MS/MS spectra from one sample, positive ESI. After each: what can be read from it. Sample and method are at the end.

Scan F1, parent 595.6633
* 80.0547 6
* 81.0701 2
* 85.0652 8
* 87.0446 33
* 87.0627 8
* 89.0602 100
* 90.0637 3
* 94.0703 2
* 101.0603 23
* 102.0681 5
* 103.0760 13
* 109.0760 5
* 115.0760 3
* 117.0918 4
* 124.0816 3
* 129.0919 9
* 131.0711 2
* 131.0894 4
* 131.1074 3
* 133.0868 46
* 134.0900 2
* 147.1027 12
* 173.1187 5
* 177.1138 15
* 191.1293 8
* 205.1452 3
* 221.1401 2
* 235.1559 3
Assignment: Low-mass fragments fit 109.0760 C6H9N2+, 103.0760 C5H11O2+, 101.0603 C5H9O2+, 89.0602 C4H9O2+, 87.0446 C4H7O2+, 85.0652 C5H9O+. RT = 9.7 min

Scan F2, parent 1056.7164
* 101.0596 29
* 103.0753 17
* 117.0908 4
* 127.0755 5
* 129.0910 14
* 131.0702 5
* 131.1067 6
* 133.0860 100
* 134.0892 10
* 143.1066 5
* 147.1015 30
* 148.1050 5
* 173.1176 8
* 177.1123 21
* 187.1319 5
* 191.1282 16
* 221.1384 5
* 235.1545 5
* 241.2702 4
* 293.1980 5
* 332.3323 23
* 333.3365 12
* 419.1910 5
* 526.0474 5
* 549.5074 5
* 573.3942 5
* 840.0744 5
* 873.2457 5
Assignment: Low-mass fragments fit 173.1176 C9H17O3+, 147.1015 C7H15O3+, 133.0860 C6H13O3+, 131.1067 C7H15O2+, 131.0702 C6H11O3+, 129.0910 C7H13O2+, 103.0753 C5H11O2+, 101.0596 C5H9O2+. RT = 9.7 min

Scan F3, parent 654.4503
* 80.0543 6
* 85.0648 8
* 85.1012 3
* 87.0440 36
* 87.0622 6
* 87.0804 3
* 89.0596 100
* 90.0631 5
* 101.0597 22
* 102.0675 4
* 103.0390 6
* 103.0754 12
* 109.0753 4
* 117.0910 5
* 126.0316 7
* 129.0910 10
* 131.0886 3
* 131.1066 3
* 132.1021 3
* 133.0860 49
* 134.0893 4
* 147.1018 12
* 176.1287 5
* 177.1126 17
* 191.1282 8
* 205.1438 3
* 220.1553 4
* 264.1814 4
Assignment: Low-mass fragments fit 147.1018 C7H15O3+, 133.0860 C6H13O3+, 129.0910 C7H13O2+, 103.0754 C5H11O2+, 103.0390 C4H7O3+, 101.0597 C5H9O2+, 89.0596 C4H9O2+, 87.0440 C4H7O2+, 85.0648 C5H9O+. RT = 9.7 min

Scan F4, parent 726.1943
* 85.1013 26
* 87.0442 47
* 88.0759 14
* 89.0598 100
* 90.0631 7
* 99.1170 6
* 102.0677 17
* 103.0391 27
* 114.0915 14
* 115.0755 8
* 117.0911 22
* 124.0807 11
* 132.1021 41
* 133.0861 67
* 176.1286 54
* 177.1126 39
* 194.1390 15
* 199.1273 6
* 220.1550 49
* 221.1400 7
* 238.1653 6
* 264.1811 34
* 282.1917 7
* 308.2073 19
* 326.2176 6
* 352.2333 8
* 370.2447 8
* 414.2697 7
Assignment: Ranked ion formulas (unconfirmed): C24H40NO24+ 0.82. Under C24H40NO24+: fragment formulas: 370.2447 C16H36NO8+, 352.2333 C16H34NO7+, 326.2176 C14H32NO7+, 308.2073 C14H30NO6+, 282.1917 C12H28NO6+, 264.1811 C12H26NO5+, 238.1653 C10H24NO5+, 220.1550 C10H22NO4+, 194.1390 C8H20NO4+, 177.1126 C8H17O4+, 176.1286 C8H18NO3+, 133.0861 C6H13O3+, 132.1021 C6H14NO2+, 117.0911 C6H13O2+, 115.0755 C6H11O2+, 114.0915 C6H12NO+, 103.0391 C4H7O3+, 99.1170 C7H15+, 89.0598 C4H9O2+, 88.0759 C4H10NO+, 87.0442 C4H7O2+, 85.1013 C6H13+. RT = 10.0 min

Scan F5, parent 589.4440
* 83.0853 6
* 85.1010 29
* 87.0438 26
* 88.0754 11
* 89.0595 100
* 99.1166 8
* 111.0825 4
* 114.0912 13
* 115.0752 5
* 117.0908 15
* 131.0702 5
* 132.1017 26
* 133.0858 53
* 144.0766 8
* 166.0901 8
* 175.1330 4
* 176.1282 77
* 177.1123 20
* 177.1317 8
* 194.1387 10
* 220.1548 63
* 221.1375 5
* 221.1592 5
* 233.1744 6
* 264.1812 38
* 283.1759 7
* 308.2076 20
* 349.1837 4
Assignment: Ranked ion formulas (unconfirmed): C31H61N2O8+ 0.75. Under C31H61N2O8+: main product ions: 308.2076 C14H30NO6+, 283.1759 C12H27O7+, 264.1812 C12H26NO5+, 233.1744 C12H25O4+, 220.1548 C10H22NO4+, 194.1387 C8H20NO4+, 176.1282 C8H18NO3+, 175.1330 C9H19O3+, 132.1017 C6H14NO2+, 131.0702 C6H11O3+, 117.0908 C6H13O2+, 115.0752 C6H11O2+, 114.0912 C6H12NO+, 99.1166 C7H15+, 88.0754 C4H10NO+, 87.0438 C4H7O2+, 85.1010 C6H13+, 83.0853 C6H11+. RT = 10.0 min

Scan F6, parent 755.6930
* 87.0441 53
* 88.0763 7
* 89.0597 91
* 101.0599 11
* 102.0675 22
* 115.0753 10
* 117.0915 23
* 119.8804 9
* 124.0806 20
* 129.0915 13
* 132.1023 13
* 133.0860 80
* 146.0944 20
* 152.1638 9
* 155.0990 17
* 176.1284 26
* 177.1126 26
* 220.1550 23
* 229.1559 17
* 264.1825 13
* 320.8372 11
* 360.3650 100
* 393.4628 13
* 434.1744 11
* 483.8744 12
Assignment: Low-mass fragments fit 133.0860 C6H13O3+, 132.1023 C6H14NO2+, 129.0915 C7H13O2+, 117.0915 C6H13O2+, 115.0753 C6H11O2+, 101.0599 C5H9O2+, 89.0597 C4H9O2+, 88.0763 C4H10NO+, 87.0441 C4H7O2+. RT = 10.1 min

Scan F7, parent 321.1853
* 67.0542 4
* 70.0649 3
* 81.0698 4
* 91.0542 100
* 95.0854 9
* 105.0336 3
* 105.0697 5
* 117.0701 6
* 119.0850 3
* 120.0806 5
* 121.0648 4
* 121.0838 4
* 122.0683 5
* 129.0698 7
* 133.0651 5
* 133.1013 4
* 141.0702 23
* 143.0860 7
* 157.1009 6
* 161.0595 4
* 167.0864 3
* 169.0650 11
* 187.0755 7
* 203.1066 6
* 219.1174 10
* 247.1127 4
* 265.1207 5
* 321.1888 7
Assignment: Ion C22H25O2+, likely [M+H]+ of C22H24O2; structure open. RT = 10.2 min.
Peak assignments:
m/z 67.0542 C5H7+
m/z 91.0542 C7H7+
m/z 95.0854 C7H11+
m/z 105.0697 C8H9+
m/z 117.0701 C9H9+
m/z 121.0648 C8H9O+
m/z 129.0698 C10H9+
m/z 133.0651 C9H9O+
m/z 133.1013 C10H13+
m/z 141.0702 C11H9+
m/z 143.0860 C11H11+
m/z 157.1009 C12H13+
m/z 161.0595 C10H9O2+
m/z 169.0650 C12H9O+
m/z 187.0755 C12H11O2+
m/z 203.1066 C13H15O2+
m/z 219.1174 C17H15+
m/z 247.1127 C18H15O+ loss of C4H10O
m/z 321.1888 C22H25O2+ (precursor)

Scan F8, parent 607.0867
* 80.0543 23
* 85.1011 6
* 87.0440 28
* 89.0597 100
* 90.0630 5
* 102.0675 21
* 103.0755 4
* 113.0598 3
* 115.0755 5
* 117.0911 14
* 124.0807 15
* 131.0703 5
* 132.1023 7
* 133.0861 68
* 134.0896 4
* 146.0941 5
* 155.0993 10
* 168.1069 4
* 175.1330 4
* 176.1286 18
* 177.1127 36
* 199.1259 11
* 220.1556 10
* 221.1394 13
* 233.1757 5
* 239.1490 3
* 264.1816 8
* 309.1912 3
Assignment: Low-mass fragments fit 133.0861 C6H13O3+, 132.1023 C6H14NO2+, 131.0703 C6H11O3+, 117.0911 C6H13O2+, 115.0755 C6H11O2+, 89.0597 C4H9O2+, 87.0440 C4H7O2+, 85.1011 C6H13+. RT = 10.3 min

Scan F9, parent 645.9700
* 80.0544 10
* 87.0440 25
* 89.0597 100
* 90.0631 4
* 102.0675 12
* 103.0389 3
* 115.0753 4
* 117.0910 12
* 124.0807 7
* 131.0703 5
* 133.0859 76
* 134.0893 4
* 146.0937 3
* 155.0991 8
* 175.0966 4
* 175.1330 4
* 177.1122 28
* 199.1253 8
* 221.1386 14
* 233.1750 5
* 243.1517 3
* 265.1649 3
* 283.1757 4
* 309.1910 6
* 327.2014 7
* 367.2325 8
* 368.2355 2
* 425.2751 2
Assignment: Low-mass fragments fit 133.0859 C6H13O3+, 117.0910 C6H13O2+, 89.0597 C4H9O2+, 87.0440 C4H7O2+. RT = 10.4 min

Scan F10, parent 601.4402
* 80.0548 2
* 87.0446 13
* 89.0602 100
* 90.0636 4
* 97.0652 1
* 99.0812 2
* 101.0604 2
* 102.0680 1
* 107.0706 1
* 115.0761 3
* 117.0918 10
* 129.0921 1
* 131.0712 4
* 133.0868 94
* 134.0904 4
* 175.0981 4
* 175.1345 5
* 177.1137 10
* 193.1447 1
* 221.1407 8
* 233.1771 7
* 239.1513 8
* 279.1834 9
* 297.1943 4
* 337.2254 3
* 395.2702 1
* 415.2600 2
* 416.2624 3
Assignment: Low-mass fragments fit 117.0918 C6H13O2+, 89.0602 C4H9O2+, 87.0446 C4H7O2+. RT = 10.5 min

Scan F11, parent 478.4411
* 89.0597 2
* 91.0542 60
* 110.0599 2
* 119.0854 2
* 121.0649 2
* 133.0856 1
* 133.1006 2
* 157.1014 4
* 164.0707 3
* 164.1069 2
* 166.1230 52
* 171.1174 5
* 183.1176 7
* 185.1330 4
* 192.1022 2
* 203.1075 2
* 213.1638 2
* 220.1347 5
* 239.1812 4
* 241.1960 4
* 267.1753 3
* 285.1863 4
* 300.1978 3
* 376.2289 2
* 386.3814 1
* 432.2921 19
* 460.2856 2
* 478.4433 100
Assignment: Low-mass fragments fit 171.1174 C13H15+, 166.1230 C10H16NO+, 157.1014 C12H13+, 91.0542 C7H7+. RT = 10.5 min

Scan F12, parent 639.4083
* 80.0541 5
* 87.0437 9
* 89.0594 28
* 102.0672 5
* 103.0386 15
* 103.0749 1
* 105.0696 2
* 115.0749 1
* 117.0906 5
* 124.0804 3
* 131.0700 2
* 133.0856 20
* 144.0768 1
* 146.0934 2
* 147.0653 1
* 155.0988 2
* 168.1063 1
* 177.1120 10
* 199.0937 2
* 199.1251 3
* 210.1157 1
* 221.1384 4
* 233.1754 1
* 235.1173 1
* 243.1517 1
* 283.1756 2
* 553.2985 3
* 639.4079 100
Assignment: Tentatively Nonoxynol-9, CCCCCCCCCc1ccc(OCCOCCOCCOCCOCCOCCOCCOCCOCCO)cc1 (C33H60O10, [M+Na]+). This ion alone may not settle the call. RT = 10.6 min.
Peak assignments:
m/z 87.0437 C4H7O2+
m/z 89.0594 C4H9O2+
m/z 103.0386 C4H7O3+
m/z 103.0749 C5H11O2+
m/z 105.0696 C8H9+
m/z 115.0749 C6H11O2+
m/z 117.0906 C6H13O2+
m/z 131.0700 C6H11O3+
m/z 133.0856 C6H13O3+
m/z 147.0653 C6H11O4+
m/z 177.1120 C8H17O4+
m/z 199.0937 C8H16NaO4+
m/z 221.1384 C10H21O5+
m/z 233.1754 C12H25O4+
m/z 235.1173 C10H19O6+
m/z 283.1756 C12H27O7+
m/z 553.2985 C27H46NaO10+ loss of C6H14
m/z 639.4079 C33H60NaO10+ (precursor)

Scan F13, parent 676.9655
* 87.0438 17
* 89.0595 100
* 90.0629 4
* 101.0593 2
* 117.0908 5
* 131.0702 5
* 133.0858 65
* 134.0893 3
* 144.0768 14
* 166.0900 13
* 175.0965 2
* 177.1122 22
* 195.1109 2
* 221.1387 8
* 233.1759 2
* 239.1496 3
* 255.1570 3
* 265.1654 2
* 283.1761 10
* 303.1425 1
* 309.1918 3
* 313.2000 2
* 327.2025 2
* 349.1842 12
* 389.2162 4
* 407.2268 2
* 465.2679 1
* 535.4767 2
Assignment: Low-mass fragments fit 144.0768 C5H10N3O2+, 133.0858 C6H13O3+, 89.0595 C4H9O2+, 87.0438 C4H7O2+. RT = 10.6 min

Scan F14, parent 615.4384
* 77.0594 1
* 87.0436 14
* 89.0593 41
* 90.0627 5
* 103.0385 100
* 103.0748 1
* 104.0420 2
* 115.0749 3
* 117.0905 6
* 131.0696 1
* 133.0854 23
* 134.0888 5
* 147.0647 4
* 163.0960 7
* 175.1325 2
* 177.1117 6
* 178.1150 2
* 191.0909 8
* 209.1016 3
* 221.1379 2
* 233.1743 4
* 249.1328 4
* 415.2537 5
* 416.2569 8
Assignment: Low-mass fragments fit 103.0385 C4H7O3+, 89.0593 C4H9O2+, 87.0436 C4H7O2+. RT = 10.6 min

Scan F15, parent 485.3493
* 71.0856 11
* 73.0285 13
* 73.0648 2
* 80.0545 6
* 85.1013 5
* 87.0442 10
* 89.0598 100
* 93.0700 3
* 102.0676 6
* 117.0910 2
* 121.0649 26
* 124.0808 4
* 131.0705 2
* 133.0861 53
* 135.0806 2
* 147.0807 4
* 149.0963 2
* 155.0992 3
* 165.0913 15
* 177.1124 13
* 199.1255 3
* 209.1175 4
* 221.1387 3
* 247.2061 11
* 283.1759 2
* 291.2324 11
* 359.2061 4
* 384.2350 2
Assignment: [M+H]+ of C27H48O7; a weak lead is CCCCCCCCCc1ccc(OCCOCCOCCOCCOCCOCCO)cc1 or something close to it. Class: Phenol ethers. RT = 10.7 min.
Peak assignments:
m/z 71.0856 C5H11+
m/z 73.0285 C3H5O2+
m/z 85.1013 C6H13+
m/z 87.0442 C4H7O2+
m/z 121.0649 C8H9O+
m/z 147.0807 C10H11O+
m/z 165.0913 C10H13O2+
m/z 247.2061 C17H27O+
m/z 291.2324 C19H31O2+
m/z 359.2061 C18H31O7+
Possible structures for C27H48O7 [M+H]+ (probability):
CCCCCCCCCc1ccc(OCCOCCOCCOCCOCCOCCO)cc1 0.32
CCCCCCC(C)(C)c1ccc(OCCOCCOCCOCCOCCOCCO)cc1 0.12
CCC(C)CCC(CC)c1ccc(OCCOCCOCCOCCOCCOCCO)cc1 0.04
none of these 0.52

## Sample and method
Sample origin: Escherichia coli
Instrument: Orbitrap ID-X
This injection: medium: LB; extract: XAD resin; method: Orbitrap ID-X LC-MS/MS
Data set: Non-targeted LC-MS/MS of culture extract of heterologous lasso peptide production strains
